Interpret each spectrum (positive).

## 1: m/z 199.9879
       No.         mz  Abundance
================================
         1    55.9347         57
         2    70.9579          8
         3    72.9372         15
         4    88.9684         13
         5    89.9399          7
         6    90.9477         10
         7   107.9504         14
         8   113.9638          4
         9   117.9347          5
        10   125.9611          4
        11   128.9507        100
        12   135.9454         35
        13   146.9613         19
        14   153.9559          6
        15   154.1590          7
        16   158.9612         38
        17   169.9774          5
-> Reads as inorganic or metal-containing ion. Estimated probability 0.80. Elutes at 6.6 min.

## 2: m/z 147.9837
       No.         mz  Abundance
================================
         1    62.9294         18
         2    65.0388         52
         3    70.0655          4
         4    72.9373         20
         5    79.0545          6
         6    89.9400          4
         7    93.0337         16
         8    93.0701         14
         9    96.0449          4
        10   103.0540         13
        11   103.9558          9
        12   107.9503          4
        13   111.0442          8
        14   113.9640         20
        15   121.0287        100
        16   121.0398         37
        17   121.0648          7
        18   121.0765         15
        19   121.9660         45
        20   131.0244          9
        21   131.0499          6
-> Reads as inorganic or metal-containing ion. A better scan would help confirm this. Estimated probability 0.73. Elutes at 6.6 min.

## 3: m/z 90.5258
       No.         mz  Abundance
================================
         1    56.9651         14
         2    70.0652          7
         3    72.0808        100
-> Unknown. Elutes at 6.6 min.

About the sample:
Source: Mus musculus
Instrument: Q Exactive
Study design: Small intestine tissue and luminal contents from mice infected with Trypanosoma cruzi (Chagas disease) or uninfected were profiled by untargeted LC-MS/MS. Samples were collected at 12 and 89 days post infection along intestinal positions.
Health: Chagas disease
Material: small intestine tissue
Setting: jejunum
Method: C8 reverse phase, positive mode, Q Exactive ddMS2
Distance from anus: 25 cm
Time: 12 days post infection
Treatment: Trypanosoma cruzi infection
Project: Mice GIMap Small-Intestine Positive
